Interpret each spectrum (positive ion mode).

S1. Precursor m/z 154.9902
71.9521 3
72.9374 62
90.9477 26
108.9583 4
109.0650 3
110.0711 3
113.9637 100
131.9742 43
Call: Reads as inorganic or metal-containing ion. Estimated probability 0.80. RT = 1.2 min

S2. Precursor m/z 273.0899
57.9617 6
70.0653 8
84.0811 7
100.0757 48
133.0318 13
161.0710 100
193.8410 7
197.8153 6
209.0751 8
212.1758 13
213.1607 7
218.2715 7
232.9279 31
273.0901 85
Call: Ion C11H17N2O4S+, likely [M+H]+ of C11H16N2O4S; structure open. Class: Carboxylic acids and derivatives. This scan alone may not settle the call. Estimated probability 0.77. RT = 1.2 min.
Peaks:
- 70.0653: C4H8N+
- 84.0811: C5H10N+
- 100.0757: C5H10NO+
- 133.0318: C5H9O2S+
- 161.0710: C9H9N2O+
- 209.0751: C10H13N2OS+ (CH2O2 + H2O lost)
- 273.0901: C11H17N2O4S+ (precursor)

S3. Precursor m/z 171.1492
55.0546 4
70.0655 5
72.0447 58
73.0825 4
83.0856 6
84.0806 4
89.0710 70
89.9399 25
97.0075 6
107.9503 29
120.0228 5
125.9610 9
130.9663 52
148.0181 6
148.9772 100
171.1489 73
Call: Ion formula probably C9H19N2O+. Much of the strong signal is not assigned to this ion. RT = 1.2 min

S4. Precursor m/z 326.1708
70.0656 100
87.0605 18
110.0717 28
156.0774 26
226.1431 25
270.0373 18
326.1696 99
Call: Ion formula probably C15H24N3O5+. This scan alone may not settle the call. Estimated probability 0.76. RT = 1.2 min.
Peaks:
- 70.0656: C4H8N+
- 110.0717: C5H8N3+
- 156.0774: C6H10N3O2+
- 226.1431: C12H20NO3+
- 326.1696: C15H24N3O5+ (precursor)

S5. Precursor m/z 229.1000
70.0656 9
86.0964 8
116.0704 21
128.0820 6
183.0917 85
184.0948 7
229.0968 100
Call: Ion C13H13N2O2+, likely [M+H]+ of C13H12N2O2; structure open. Estimated probability 0.80. RT = 1.3 min.
Peaks:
- 70.0656: C4H8N+
- 183.0917: C12H11N2+ (CH2O2 lost)
- 229.0968: C13H13N2O2+ (precursor)

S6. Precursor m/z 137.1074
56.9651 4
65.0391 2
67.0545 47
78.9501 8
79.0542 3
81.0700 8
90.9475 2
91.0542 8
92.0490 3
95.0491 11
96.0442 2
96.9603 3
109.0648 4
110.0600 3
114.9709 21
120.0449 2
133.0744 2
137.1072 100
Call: Ion formula probably C8H13N2+. This ion alone may not settle the call. Estimated probability 0.86. RT = 1.3 min.
Peaks:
- 65.0391: C5H5+ (C3H8N2 lost)
- 67.0545: C5H7+ (C3H6N2 lost)
- 79.0542: C6H7+ (C2H6N2 lost)
- 81.0700: C6H9+ (C2H4N2 lost)
- 91.0542: C7H7+ (CH6N2 lost)
- 92.0490: C6H6N+ (C2H7N lost)
- 137.1072: C8H13N2+ (precursor)

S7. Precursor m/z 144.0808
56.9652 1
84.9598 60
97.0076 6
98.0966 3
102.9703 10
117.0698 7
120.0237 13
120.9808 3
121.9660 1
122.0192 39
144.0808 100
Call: Ion formula probably C10H10N+. This ion alone may not settle the call. Much of the strong signal is not assigned to this ion. RT = 1.4 min

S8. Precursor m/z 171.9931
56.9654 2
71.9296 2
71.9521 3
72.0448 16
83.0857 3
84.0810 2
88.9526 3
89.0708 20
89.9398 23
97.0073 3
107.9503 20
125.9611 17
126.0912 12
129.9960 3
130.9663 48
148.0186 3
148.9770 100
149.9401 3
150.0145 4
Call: Reads as inorganic or metal-containing ion. Estimated probability 0.80. RT = 1.4 min

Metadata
Organism or sample type: Mus musculus
Acquired on: Q Exactive
Run details: material: stool; strain: C57BL/6N; time: surgery; sleep: sleep deprivation; extract: methanol-water (1:1); method: C18 reverse phase, positive mode, Q Exactive; latitude and longitude as deposited: 42.06 N, 87.67 W; treatment: MV
Title: ONR Primary - Stool
Tags: sleep, GNPS, ONR, Stool, Metabolomics
Accession: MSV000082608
